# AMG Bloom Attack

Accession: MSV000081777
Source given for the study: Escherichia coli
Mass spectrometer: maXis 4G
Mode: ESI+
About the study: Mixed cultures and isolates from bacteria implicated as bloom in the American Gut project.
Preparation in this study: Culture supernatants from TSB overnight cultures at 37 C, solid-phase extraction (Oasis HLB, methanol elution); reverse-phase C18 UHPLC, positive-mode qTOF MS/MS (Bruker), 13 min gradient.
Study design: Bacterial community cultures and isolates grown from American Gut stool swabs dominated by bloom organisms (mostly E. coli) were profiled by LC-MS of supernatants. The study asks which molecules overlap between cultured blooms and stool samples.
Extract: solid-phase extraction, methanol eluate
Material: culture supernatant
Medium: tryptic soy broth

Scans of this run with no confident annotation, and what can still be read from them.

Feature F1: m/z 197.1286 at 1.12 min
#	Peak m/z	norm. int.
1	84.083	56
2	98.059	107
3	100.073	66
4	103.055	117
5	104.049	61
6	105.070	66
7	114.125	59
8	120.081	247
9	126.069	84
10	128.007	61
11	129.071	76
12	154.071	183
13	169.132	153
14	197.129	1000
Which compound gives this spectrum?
Ion formula probably C10H17N2O2+. Estimated probability 0.65.
Peak assignments: 98.059: C5H8NO+ loss of C5H9NO; 103.055: C8H7+ loss of C2H10N2O2; 104.049: C7H6N+ loss of C3H11NO2; 105.070: C8H9+ loss of C2H8N2O2; 120.081: C8H10N+ loss of C2H7NO2; 169.132: C9H17N2O+ loss of CO; 197.129: precursor

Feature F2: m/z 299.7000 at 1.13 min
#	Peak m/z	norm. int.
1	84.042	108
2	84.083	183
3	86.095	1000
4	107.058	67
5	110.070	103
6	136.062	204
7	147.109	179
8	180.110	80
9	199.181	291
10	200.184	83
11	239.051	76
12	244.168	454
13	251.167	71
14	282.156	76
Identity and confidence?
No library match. Formula: undetermined. Low-mass fragments fit 86.095 C5H12N+. Commonly read as 86.095 (leucine or isoleucine immonium), though other structures fit.

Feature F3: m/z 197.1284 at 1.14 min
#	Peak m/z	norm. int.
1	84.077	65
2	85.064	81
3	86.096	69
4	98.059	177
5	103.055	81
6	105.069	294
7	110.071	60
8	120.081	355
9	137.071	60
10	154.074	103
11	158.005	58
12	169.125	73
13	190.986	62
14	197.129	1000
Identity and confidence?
Ion C10H17N2O2+, likely [M+H]+ of C10H16N2O2; structure open. Estimated probability 0.77.
Peak assignments: 85.064: C5H9O+; 86.096: C5H12N+; 98.059: C5H8NO+ loss of C5H9NO; 103.055: C8H7+ loss of C2H10N2O2; 105.069: C8H9+ loss of C2H8N2O2; 120.081: C8H10N+ loss of C2H7NO2; 137.071: C7H9N2O+ loss of C3H8O; 197.129: precursor

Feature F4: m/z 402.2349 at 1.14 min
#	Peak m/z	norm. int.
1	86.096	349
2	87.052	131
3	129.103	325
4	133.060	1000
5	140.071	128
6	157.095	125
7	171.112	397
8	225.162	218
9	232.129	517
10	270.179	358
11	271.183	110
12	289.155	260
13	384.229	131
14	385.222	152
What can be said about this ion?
Ion C17H32N5O6+, likely [M+H]+ of C17H31N5O6; structure open. A better scan would help confirm this. Estimated probability 0.75.
Peak assignments: 86.096: C5H12N+; 129.103: C6H13N2O+; 133.060: C4H9N2O3+; 140.071: C7H10NO2+; 171.112: C8H15N2O2+; 232.129: C9H18N3O4+; 289.155: C16H21N2O3+

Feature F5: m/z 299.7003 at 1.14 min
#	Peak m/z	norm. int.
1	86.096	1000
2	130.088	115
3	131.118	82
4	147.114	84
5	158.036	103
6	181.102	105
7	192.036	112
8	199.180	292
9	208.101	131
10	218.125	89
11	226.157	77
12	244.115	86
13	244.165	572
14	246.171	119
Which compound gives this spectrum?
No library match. Formula: undetermined. Low-mass fragments fit 86.096 C5H12N+. Commonly read as 86.096 (leucine or isoleucine immonium), though other structures fit.

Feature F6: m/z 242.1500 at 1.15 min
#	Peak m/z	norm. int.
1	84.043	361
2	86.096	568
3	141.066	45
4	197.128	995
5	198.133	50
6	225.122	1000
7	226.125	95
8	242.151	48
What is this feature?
Tentatively CC(C)CC1NC(=O)C(CCC(N)=O)NC1=O or a related isomer (C11H19N3O3, [M+H]+). Estimated probability 0.62.
Peak assignments: 84.043: C4H6NO+; 86.096: C5H12N+; 141.066: C6H9N2O2+; 197.128: C10H17N2O2+ loss of CH3NO; 225.122: C11H17N2O3+ loss of NH3; 242.151: precursor
Possible structures for C11H19N3O3 [M+H]+ (probability): CC(C)CC1NC(=O)C(CCC(N)=O)NC1=O (62%); 3-(5-butan-2-yl-3,6-dioxopiperazin-2-yl)propanamide, CCC(C)C1NC(=O)C(CCC(N)=O)NC1=O (in silico) (3%); something else (35%)

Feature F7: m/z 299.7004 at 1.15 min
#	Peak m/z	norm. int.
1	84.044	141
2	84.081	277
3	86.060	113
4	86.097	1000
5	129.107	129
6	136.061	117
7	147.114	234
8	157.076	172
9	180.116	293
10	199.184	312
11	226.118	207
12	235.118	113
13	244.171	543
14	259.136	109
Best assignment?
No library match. Formula: undetermined. Low-mass fragments fit 86.097 C5H12N+, 86.060 C4H8NO+, 84.081 C5H10N+, 84.044 C4H6NO+. Commonly read as 86.097 (leucine or isoleucine immonium), 84.081 (lysine or pipecolate immonium), though other structures fit.

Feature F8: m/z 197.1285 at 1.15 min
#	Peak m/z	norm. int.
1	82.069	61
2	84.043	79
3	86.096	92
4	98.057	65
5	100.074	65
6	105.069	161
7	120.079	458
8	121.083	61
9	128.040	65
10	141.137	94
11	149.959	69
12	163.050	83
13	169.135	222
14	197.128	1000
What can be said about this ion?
Ion C10H17N2O2+, likely [M+H]+ of C10H16N2O2; structure open. Estimated probability 0.74.
Peak assignments: 84.043: C4H6NO+; 86.096: C5H12N+; 100.074: C5H10NO+ loss of C5H7NO; 105.069: C8H9+ loss of C2H8N2O2; 120.079: C8H10N+ loss of C2H7NO2; 141.137: C8H17N2+ loss of C2O2; 197.128: precursor

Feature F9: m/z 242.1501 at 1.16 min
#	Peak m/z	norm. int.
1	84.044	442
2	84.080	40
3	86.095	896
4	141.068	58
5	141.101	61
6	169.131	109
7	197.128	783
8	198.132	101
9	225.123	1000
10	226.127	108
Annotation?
Tentatively CC(C)CC1NC(=O)C(CCC(N)=O)NC1=O or a related isomer (C11H19N3O3, [M+H]+). Class: Carboxylic acids and derivatives. Estimated probability 0.51.
Peak assignments: 84.044: C4H6NO+; 84.080: C5H10N+; 86.095: C5H12N+; 141.101: C7H13N2O+; 169.131: C9H17N2O+ loss of C2H3NO2; 197.128: C10H17N2O2+ loss of CH3NO; 225.123: C11H17N2O3+ loss of NH3
Possible structures for C11H19N3O3 [M+H]+ (probability): CC(C)CC1NC(=O)C(CCC(N)=O)NC1=O (51%); 3-(5-butan-2-yl-3,6-dioxopiperazin-2-yl)propanamide, CCC(C)C1NC(=O)C(CCC(N)=O)NC1=O (in silico) (3%); something else (46%)

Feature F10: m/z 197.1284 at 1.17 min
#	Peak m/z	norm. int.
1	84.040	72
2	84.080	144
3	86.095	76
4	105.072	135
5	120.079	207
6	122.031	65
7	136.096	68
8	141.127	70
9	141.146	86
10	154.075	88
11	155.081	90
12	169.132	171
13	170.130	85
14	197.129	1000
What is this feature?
Ion formula probably C10H17N2O2+.

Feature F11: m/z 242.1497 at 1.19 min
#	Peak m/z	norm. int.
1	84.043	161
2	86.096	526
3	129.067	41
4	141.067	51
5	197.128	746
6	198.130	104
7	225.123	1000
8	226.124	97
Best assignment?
Tentatively CC(C)CC1NC(=O)C(CCC(N)=O)NC1=O or a related isomer (C11H19N3O3, [M+H]+). Estimated probability 0.61.
Peak assignments: 84.043: C4H6NO+; 86.096: C5H12N+; 129.067: C5H9N2O2+; 141.067: C6H9N2O2+; 197.128: C10H17N2O2+ loss of CH3NO; 225.123: C11H17N2O3+ loss of NH3
Possible structures for C11H19N3O3 [M+H]+ (probability): CC(C)CC1NC(=O)C(CCC(N)=O)NC1=O (61%); 3-(5-butan-2-yl-3,6-dioxopiperazin-2-yl)propanamide, CCC(C)C1NC(=O)C(CCC(N)=O)NC1=O (in silico) (3%); something else (36%)

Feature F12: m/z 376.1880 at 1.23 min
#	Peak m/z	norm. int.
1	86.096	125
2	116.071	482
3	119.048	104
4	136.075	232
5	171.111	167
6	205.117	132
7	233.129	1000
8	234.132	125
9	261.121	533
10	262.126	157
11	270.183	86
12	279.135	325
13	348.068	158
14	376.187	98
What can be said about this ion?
[M+H]+ of C19H25N3O5; probably Pro-Tyr-Pro, O=C(NC(Cc1ccc(O)cc1)C(=O)N1CCCC1C(=O)O)C1CCCN1 or a near isomer. Estimated probability 0.71.
Peak assignments: 86.096: C5H12N+; 116.071: C5H10NO2+; 119.048: C8H7O+; 136.075: C8H10NO+; 171.111: C8H15N2O2+; 205.117: C8H17N2O4+; 233.129: C13H17N2O2+; 261.121: C14H17N2O3+; 279.135: C14H19N2O4+ loss of C5H7NO; 376.187: precursor
Possible structures for C19H25N3O5 [M+H]+ (probability): Pro-Tyr-Pro, O=C(NC(Cc1ccc(O)cc1)C(=O)N1CCCC1C(=O)O)C1CCCN1 (71%); something else (29%)

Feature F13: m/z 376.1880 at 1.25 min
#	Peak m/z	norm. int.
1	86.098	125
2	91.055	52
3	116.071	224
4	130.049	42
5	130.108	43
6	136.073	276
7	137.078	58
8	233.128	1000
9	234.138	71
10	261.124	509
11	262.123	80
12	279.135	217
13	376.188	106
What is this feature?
[M+H]+ of C19H25N3O5; probably Pro-Tyr-Pro, O=C(NC(Cc1ccc(O)cc1)C(=O)N1CCCC1C(=O)O)C1CCCN1 or a near isomer. Estimated probability 0.71.
Peak assignments: 86.098: C5H12N+; 91.055: C7H7+; 116.071: C5H10NO2+; 130.049: C5H8NO3+; 233.128: C13H17N2O2+; 261.124: C14H17N2O3+; 262.123: C18H16NO+; 279.135: C14H19N2O4+ loss of C5H7NO; 376.188: precursor
Possible structures for C19H25N3O5 [M+H]+ (probability): Pro-Tyr-Pro, O=C(NC(Cc1ccc(O)cc1)C(=O)N1CCCC1C(=O)O)C1CCCN1 (71%); something else (29%)

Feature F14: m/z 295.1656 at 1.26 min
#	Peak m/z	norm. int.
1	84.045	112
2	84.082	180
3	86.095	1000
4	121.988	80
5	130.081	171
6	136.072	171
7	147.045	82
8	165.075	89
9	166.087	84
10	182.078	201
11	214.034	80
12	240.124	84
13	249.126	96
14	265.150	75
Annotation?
Tentatively Ile-Tyr, CCC(C)C(N)C(=O)NC(Cc1ccc(O)cc1)C(=O)O or a related isomer (C15H22N2O4, [M+H]+). Estimated probability 0.58.
Peak assignments: 84.045: C4H6NO+; 84.082: C5H10N+; 86.095: C5H12N+; 147.045: C9H7O2+; 166.087: C9H12NO2+
Possible structures for C15H22N2O4 [M+H]+ (probability): H-Leu-Tyr-OH, CC(C)CC(N)C(=O)NC(Cc1ccc(O)cc1)C(=O)O (17%); Ile-Tyr, CCC(C)C(N)C(=O)NC(Cc1ccc(O)cc1)C(=O)O (11%); something else (72%)

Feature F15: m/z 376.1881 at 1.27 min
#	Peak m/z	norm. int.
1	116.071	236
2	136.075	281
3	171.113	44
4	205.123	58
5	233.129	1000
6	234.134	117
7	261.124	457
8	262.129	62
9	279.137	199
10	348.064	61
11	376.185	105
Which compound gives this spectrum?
[M+H]+ of C19H25N3O5; probably Pro-Tyr-Pro, O=C(NC(Cc1ccc(O)cc1)C(=O)N1CCCC1C(=O)O)C1CCCN1 or a near isomer. Estimated probability 0.72.
Peak assignments: 116.071: C5H10NO2+; 136.075: C8H10NO+; 171.113: C8H15N2O2+; 205.123: C13H17O2+; 233.129: C13H17N2O2+; 261.124: C14H17N2O3+; 376.185: precursor
Possible structures for C19H25N3O5 [M+H]+ (probability): Pro-Tyr-Pro, O=C(NC(Cc1ccc(O)cc1)C(=O)N1CCCC1C(=O)O)C1CCCN1 (72%); something else (28%)

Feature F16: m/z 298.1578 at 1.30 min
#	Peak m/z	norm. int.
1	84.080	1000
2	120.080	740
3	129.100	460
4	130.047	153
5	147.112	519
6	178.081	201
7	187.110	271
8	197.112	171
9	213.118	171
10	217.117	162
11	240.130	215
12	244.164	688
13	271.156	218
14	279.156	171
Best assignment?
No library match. Formula: undetermined. Low-mass fragments fit 84.080 C5H10N+. Commonly read as 84.080 (lysine or pipecolate immonium), though other structures fit.

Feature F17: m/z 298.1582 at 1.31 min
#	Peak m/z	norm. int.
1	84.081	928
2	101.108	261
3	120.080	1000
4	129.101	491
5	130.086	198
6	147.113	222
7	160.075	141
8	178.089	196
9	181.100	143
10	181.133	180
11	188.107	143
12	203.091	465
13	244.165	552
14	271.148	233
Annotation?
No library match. Formula: undetermined. Mass differences fit HCN to 271.148. Low-mass fragments fit 101.108 C5H13N2+, 84.081 C5H10N+. Commonly read as 84.081 (lysine or pipecolate immonium), though other structures fit.

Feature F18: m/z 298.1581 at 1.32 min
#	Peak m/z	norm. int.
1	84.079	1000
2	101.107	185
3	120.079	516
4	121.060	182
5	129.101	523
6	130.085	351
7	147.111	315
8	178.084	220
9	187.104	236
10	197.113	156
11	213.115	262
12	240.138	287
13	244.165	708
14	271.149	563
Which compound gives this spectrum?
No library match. Formula: undetermined. Low-mass fragments fit 147.111 C6H15N2O2+, 101.107 C5H13N2+, 84.079 C5H10N+. Commonly read as 84.079 (lysine or pipecolate immonium), though other structures fit.

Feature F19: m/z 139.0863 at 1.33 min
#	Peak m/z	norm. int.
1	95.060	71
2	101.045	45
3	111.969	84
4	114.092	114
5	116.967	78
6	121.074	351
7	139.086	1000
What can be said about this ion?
Ion C7H11N2O+, likely [M+H]+ of C7H10N2O; structure open. Estimated probability 0.88.
Peak assignments: 95.060: C5H7N2+ loss of C2H4O; 121.074: C7H9N2+ loss of H2O; 139.086: precursor
Possible structures for C7H10N2O [M+H]+ (probability): 1-(4-amino-2-pyridinyl)ethanol, CC(O)c1cc(N)ccn1 (20%); 1-(5-methylpyrimidin-4-yl)ethanol, Cc1cncnc1C(C)O (8%); 2-(pyridin-2-ylamino)ethanol, OCCNc1ccccn1 (6%); something else (66%)

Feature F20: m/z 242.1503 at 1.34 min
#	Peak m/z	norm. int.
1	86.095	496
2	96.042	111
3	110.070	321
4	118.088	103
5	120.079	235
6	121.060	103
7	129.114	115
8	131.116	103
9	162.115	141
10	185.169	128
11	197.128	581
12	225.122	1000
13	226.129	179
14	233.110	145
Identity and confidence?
Ion formula probably C11H20N3O3+. Estimated probability 0.67.
Peak assignments: 86.095: C5H12N+; 110.070: C5H8N3+; 121.060: C3H9N2O3+; 131.116: C6H15N2O+; 197.128: C10H17N2O2+ loss of CH3NO; 225.122: C11H17N2O3+ loss of NH3

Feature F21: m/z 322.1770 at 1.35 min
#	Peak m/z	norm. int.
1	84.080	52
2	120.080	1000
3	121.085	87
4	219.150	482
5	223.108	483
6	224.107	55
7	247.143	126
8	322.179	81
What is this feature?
[M+H]+ of C16H23N3O4; probably Val-Phe-Gly, CC(C)C(N)C(=O)NC(Cc1ccccc1)C(=O)NCC(=O)O or a near isomer. Estimated probability 0.77.
Peak assignments: 84.080: C5H10N+; 120.080: C8H10N+; 219.150: C13H19N2O+; 223.108: C11H15N2O3+ loss of C5H9NO; 224.107: C15H14NO+ loss of CH10N2O3; 247.143: C14H19N2O2+ loss of C2H5NO2; 322.179: precursor
Possible structures for C16H23N3O4 [M+H]+ (probability): Val-Phe-Gly, CC(C)C(N)C(=O)NC(Cc1ccccc1)C(=O)NCC(=O)O (77%); something else (23%)

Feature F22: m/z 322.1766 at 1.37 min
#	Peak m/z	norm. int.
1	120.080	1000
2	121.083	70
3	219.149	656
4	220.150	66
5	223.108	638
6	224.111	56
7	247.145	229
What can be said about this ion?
[M+H]+ of C16H23N3O4; probably Val-Phe-Gly, CC(C)C(N)C(=O)NC(Cc1ccccc1)C(=O)NCC(=O)O or a near isomer. Class: Polypeptides. Estimated probability 0.79.
Peak assignments: 120.080: C8H10N+; 219.149: C13H19N2O+; 223.108: C11H15N2O3+ loss of C5H9NO; 247.145: C14H19N2O2+ loss of C2H5NO2
Possible structures for C16H23N3O4 [M+H]+ (probability): Val-Phe-Gly, CC(C)C(N)C(=O)NC(Cc1ccccc1)C(=O)NCC(=O)O (79%); something else (21%)

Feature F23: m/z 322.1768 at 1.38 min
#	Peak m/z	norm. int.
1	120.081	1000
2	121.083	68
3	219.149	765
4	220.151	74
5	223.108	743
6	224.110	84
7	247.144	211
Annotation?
[M+H]+ of C16H23N3O4; probably Val-Phe-Gly, CC(C)C(N)C(=O)NC(Cc1ccccc1)C(=O)NCC(=O)O or a near isomer. Estimated probability 0.79.
Peak assignments: 120.081: C8H10N+; 219.149: C13H19N2O+; 223.108: C11H15N2O3+ loss of C5H9NO; 247.144: C14H19N2O2+ loss of C2H5NO2
Possible structures for C16H23N3O4 [M+H]+ (probability): Val-Phe-Gly, CC(C)C(N)C(=O)NC(Cc1ccccc1)C(=O)NCC(=O)O (79%); something else (21%)

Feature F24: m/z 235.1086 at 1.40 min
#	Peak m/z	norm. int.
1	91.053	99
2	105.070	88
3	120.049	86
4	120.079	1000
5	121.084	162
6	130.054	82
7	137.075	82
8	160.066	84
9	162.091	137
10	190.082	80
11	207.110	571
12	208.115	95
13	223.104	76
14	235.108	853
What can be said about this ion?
Ion formula probably C12H15N2O3+.

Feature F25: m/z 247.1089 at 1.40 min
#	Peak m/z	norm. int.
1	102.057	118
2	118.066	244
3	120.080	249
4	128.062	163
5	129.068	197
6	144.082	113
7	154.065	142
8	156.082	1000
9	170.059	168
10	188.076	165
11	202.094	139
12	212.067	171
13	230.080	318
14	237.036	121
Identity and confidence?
Ion formula probably C13H15N2O3+. Estimated probability 0.81.
Peak assignments: 118.066: C8H8N+; 120.080: C8H10N+; 144.082: C10H10N+; 154.065: C11H8N+ loss of C2H7NO3; 156.082: C11H10N+ loss of C2H5NO3; 170.059: C11H8NO+ loss of C2H7NO2; 230.080: C13H12NO3+ loss of NH3

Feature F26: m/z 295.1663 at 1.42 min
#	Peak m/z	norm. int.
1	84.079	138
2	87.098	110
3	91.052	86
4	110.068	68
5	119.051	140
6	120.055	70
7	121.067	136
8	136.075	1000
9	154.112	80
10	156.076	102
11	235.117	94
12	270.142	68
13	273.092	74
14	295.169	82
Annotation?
Ion C15H23N2O4+, likely [M+H]+ of C15H22N2O4; structure open. Estimated probability 0.84.
Peak assignments: 84.079: C5H10N+; 136.075: C8H10NO+

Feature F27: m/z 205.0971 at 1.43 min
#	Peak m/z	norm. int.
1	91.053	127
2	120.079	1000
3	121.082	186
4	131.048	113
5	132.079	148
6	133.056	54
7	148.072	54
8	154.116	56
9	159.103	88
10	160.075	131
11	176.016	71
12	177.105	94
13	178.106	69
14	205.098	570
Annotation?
Tentatively O=C1CNC(=O)C(Cc2ccccc2)N1 or a related isomer (C11H12N2O2, [M+H]+). Class: Carboxylic acids and derivatives. Estimated probability 0.54.
Peak assignments: 91.053: C7H7+; 120.079: C8H10N+ loss of C3H3NO2; 131.048: C9H7O+ loss of C2H6N2O; 132.079: C9H10N+ loss of C2H3NO2; 160.075: C10H10NO+ loss of CH3NO; 205.098: precursor
Possible structures for C11H12N2O2 [M+H]+ (probability): O=C1CNC(=O)C(Cc2ccccc2)N1 (54%); something else (46%)

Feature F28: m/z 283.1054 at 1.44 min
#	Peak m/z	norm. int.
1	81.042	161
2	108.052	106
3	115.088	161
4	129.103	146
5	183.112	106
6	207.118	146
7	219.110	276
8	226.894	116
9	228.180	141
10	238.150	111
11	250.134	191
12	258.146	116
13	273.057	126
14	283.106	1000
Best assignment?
Ion formula C14H16N2NaO3+; adduct and structure open. This ion alone may not settle the call.

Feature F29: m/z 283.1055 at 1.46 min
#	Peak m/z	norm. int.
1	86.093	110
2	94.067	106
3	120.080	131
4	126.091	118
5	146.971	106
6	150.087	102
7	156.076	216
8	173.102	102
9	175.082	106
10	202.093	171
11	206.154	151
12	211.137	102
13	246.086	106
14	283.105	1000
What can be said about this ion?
Ion formula C14H16N2NaO3+; adduct and structure open. This ion alone may not settle the call.
